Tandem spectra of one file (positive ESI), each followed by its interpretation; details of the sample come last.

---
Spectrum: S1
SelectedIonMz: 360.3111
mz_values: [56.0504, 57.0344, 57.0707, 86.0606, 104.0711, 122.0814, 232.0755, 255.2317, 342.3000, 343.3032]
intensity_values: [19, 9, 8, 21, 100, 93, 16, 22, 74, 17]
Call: Low-mass fragments fit 122.0814 C4H12NO3+, 104.0711 C4H10NO2+, 86.0606 C4H8NO+, 57.0707 C4H9+, 57.0344 C3H5O+, 56.0504 C3H6N+. tR 34.8 min.

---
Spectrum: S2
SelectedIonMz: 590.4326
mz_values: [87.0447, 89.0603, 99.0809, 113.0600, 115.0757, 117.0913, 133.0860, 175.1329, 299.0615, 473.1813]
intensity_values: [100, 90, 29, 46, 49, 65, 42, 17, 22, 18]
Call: Low-mass fragments fit 117.0913 C6H13O2+, 115.0757 C6H11O2+, 113.0600 C6H9O2+, 99.0809 C6H11O+, 89.0603 C4H9O2+, 87.0447 C4H7O2+. Possible markers: 89.0603 (polyethylene glycol unit). tR 34.6 min.

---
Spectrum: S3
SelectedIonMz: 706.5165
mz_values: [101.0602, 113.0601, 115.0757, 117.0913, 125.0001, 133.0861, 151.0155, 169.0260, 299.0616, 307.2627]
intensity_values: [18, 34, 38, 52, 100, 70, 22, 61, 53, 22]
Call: Low-mass fragments fit 117.0913 C6H13O2+, 115.0757 C6H11O2+, 113.0601 C6H9O2+, 101.0602 C5H9O2+. tR 34.9 min.

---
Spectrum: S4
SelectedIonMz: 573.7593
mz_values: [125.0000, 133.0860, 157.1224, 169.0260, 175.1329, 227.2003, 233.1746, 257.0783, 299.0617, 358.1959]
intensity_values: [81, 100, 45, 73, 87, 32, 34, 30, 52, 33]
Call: Unknown. tR 34.8 min.

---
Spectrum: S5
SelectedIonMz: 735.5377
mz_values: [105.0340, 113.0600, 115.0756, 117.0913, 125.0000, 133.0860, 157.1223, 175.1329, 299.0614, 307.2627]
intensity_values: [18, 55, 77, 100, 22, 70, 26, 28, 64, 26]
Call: Low-mass fragments fit 117.0913 C6H13O2+, 115.0756 C6H11O2+, 113.0600 C6H9O2+. tR 34.6 min.

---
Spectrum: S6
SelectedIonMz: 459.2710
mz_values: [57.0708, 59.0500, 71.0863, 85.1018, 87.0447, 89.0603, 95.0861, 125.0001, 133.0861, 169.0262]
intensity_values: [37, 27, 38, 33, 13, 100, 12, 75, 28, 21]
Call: Low-mass fragments fit 95.0861 C7H11+, 89.0603 C4H9O2+, 87.0447 C4H7O2+, 85.1018 C6H13+, 71.0863 C5H11+, 59.0500 C3H7O+, 57.0708 C4H9+. Possible markers: 89.0603 (polyethylene glycol unit). tR 34.8 min.

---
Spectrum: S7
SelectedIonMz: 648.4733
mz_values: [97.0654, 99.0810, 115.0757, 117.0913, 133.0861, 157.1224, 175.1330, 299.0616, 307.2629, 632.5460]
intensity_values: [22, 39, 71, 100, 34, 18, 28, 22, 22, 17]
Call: Low-mass fragments fit 117.0913 C6H13O2+, 115.0757 C6H11O2+, 99.0810 C6H11O+, 97.0654 C6H9O+. tR 34.6 min.

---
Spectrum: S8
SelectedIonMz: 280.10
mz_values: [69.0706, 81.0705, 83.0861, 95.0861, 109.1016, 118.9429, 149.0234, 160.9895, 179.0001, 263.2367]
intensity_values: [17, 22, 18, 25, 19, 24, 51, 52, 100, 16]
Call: Low-mass fragments fit 109.1016 C8H13+, 95.0861 C7H11+, 83.0861 C6H11+, 81.0705 C6H9+, 69.0706 C5H9+. tR 34.8 min.

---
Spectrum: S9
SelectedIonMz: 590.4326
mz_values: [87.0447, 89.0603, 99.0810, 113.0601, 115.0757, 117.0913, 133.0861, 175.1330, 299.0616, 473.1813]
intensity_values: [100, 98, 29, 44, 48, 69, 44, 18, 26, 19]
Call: Low-mass fragments fit 117.0913 C6H13O2+, 115.0757 C6H11O2+, 113.0601 C6H9O2+, 99.0810 C6H11O+, 89.0603 C4H9O2+, 87.0447 C4H7O2+. Possible markers: 89.0603 (polyethylene glycol unit). tR 34.8 min.

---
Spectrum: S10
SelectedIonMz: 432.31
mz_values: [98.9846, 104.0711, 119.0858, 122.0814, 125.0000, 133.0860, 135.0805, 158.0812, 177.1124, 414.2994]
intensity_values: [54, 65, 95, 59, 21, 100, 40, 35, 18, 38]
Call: Low-mass fragments fit 122.0814 C4H12NO3+, 119.0858 C9H11+, 104.0711 C4H10NO2+. tR 34.7 min.

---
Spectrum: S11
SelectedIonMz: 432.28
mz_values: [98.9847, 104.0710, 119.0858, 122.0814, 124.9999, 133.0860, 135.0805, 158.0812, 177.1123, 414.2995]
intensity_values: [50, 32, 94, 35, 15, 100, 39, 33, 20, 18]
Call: Low-mass fragments fit 122.0814 C4H12NO3+, 119.0858 C9H11+, 104.0710 C4H10NO2+. tR 34.6 min.

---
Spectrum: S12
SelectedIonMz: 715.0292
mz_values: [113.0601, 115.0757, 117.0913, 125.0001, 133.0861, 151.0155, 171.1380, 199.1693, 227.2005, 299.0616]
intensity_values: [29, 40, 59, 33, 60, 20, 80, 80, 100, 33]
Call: Low-mass fragments fit 117.0913 C6H13O2+, 115.0757 C6H11O2+, 113.0601 C6H9O2+. tR 34.8 min.

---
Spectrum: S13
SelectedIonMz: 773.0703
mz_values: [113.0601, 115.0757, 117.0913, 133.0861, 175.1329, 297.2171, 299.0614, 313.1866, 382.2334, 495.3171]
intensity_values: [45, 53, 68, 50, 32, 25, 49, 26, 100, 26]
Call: Low-mass fragments fit 117.0913 C6H13O2+, 115.0757 C6H11O2+, 113.0601 C6H9O2+. tR 34.5 min.

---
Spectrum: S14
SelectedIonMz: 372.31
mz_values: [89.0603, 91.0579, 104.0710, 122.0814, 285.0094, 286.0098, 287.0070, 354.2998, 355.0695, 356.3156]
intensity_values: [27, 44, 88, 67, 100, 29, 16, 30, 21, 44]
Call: Low-mass fragments fit 122.0814 C4H12NO3+, 104.0710 C4H10NO2+, 89.0603 C4H9O2+. Possible markers: 89.0603 (polyethylene glycol unit). tR 34.8 min.

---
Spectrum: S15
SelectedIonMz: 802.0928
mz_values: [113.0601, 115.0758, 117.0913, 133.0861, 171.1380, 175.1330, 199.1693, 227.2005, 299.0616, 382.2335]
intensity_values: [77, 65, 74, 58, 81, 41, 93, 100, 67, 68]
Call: Low-mass fragments fit 117.0913 C6H13O2+, 115.0758 C6H11O2+, 113.0601 C6H9O2+. tR 34.8 min.

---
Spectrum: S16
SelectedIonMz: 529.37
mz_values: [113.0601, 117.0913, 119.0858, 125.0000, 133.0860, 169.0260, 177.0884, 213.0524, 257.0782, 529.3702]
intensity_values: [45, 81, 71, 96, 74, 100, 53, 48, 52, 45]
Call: Low-mass fragments fit 119.0858 C9H11+, 117.0913 C6H13O2+, 113.0601 C6H9O2+. tR 34.6 min.

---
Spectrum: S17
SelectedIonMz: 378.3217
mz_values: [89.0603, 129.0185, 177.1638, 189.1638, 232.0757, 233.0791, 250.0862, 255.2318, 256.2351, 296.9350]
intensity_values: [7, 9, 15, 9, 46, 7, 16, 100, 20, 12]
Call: Low-mass fragments fit 89.0603 C4H9O2+. tR 34.9 min.

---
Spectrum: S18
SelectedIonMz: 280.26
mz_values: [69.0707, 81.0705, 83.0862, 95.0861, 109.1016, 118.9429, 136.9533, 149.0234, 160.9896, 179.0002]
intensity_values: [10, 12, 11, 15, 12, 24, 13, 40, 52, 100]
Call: Low-mass fragments fit 69.0707 C5H9+. tR 34.9 min.

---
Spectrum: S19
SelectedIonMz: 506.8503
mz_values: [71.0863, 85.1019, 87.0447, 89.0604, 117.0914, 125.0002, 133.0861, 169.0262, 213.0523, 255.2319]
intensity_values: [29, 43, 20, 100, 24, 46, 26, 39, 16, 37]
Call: Low-mass fragments fit 117.0914 C6H13O2+, 89.0604 C4H9O2+, 87.0447 C4H7O2+, 85.1019 C6H13+, 71.0863 C5H11+. Possible markers: 89.0604 (polyethylene glycol unit). tR 34.9 min.

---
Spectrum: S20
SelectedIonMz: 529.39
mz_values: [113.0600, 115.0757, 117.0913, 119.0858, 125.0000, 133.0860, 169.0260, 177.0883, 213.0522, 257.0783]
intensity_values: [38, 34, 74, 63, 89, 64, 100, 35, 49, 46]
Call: Low-mass fragments fit 119.0858 C9H11+, 117.0913 C6H13O2+, 115.0757 C6H11O2+, 113.0600 C6H9O2+. tR 34.7 min.

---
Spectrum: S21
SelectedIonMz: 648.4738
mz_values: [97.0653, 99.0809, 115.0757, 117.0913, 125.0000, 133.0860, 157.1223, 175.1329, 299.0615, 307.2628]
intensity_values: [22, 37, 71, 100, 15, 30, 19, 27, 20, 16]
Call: Low-mass fragments fit 117.0913 C6H13O2+, 115.0757 C6H11O2+, 99.0809 C6H11O+, 97.0653 C6H9O+. tR 34.8 min.

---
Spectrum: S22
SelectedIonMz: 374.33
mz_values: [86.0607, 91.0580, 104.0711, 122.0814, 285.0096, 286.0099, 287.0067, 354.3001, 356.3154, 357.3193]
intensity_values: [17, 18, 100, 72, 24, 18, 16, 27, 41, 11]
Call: Low-mass fragments fit 122.0814 C4H12NO3+, 104.0711 C4H10NO2+, 86.0607 C4H8NO+. tR 34.6 min.

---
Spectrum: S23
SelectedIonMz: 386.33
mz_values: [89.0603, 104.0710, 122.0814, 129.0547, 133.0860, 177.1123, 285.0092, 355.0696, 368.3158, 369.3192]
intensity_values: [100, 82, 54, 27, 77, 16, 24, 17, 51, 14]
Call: Low-mass fragments fit 122.0814 C4H12NO3+, 104.0710 C4H10NO2+, 89.0603 C4H9O2+. Possible markers: 89.0603 (polyethylene glycol unit). tR 34.7 min.

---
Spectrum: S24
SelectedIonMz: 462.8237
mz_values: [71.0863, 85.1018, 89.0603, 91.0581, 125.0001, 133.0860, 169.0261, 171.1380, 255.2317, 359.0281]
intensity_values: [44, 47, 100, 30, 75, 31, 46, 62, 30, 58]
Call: Low-mass fragments fit 89.0603 C4H9O2+, 85.1018 C6H13+, 71.0863 C5H11+. Possible markers: 89.0603 (polyethylene glycol unit). tR 34.6 min.

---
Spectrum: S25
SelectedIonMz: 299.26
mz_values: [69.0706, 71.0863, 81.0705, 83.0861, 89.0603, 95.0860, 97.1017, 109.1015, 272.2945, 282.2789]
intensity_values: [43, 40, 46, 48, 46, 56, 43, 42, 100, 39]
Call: Low-mass fragments fit 109.1015 C8H13+, 97.1017 C7H13+, 95.0860 C7H11+, 89.0603 C4H9O2+, 83.0861 C6H11+, 81.0705 C6H9+, 71.0863 C5H11+, 69.0706 C5H9+. Possible markers: 89.0603 (polyethylene glycol unit). tR 34.7 min.

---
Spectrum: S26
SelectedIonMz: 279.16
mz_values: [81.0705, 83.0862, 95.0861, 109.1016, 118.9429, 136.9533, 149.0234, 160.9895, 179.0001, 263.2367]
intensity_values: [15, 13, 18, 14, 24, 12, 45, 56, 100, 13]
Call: Low-mass fragments fit 109.1016 C8H13+, 95.0861 C7H11+, 83.0862 C6H11+, 81.0705 C6H9+. tR 34.7 min.

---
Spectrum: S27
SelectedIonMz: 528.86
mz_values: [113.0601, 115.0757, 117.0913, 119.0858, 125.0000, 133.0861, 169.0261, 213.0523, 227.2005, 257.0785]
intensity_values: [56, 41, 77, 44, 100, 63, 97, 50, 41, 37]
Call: Low-mass fragments fit 119.0858 C9H11+, 117.0913 C6H13O2+, 115.0757 C6H11O2+, 113.0601 C6H9O2+. tR 34.7 min.

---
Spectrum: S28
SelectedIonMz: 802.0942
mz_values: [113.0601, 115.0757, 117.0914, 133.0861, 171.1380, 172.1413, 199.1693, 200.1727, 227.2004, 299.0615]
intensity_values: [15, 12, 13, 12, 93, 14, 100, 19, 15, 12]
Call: Low-mass fragments fit 117.0914 C6H13O2+, 115.0757 C6H11O2+, 113.0601 C6H9O2+. tR 34.6 min.

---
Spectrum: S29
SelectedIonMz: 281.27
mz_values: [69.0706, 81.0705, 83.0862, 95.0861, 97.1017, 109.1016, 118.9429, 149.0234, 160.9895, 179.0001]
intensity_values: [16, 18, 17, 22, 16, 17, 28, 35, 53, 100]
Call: Low-mass fragments fit 81.0705 C6H9+, 69.0706 C5H9+. tR 34.6 min.

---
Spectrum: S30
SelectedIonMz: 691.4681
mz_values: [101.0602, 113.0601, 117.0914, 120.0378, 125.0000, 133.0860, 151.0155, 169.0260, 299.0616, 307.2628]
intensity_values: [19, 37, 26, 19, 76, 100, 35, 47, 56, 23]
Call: Low-mass fragments fit 117.0914 C6H13O2+, 113.0601 C6H9O2+, 101.0602 C5H9O2+. tR 34.9 min.

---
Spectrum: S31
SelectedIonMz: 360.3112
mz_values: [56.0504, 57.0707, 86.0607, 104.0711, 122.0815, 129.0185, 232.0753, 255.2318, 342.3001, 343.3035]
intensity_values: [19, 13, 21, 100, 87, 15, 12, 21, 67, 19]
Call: Low-mass fragments fit 122.0815 C4H12NO3+, 104.0711 C4H10NO2+, 86.0607 C4H8NO+, 57.0707 C4H9+. tR 34.6 min.

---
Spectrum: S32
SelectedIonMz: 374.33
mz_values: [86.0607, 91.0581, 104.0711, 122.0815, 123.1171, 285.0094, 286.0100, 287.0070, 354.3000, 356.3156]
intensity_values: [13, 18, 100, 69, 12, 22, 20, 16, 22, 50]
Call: Low-mass fragments fit 123.1171 C9H15+, 122.0815 C4H12NO3+, 104.0711 C4H10NO2+, 86.0607 C4H8NO+. tR 34.8 min.

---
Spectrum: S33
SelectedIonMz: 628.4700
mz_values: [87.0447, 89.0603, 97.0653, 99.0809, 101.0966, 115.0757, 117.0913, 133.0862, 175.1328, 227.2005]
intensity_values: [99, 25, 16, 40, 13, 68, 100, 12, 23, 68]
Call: Low-mass fragments fit 117.0913 C6H13O2+, 115.0757 C6H11O2+, 101.0966 C6H13O+, 99.0809 C6H11O+, 97.0653 C6H9O+, 89.0603 C4H9O2+, 87.0447 C4H7O2+. Possible markers: 89.0603 (polyethylene glycol unit). tR 34.7 min.

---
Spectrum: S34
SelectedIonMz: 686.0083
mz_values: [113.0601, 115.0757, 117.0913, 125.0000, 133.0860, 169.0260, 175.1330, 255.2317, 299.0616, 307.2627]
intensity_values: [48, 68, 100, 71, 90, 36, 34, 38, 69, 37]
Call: Low-mass fragments fit 117.0913 C6H13O2+, 115.0757 C6H11O2+, 113.0601 C6H9O2+. tR 34.8 min.

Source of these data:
Source: Theonella swinhoei
Mass spectrometer: Q Exactive
Preparation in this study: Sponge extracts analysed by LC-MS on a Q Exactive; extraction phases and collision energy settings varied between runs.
Data set: Theonella swinhoei (white chemotype)
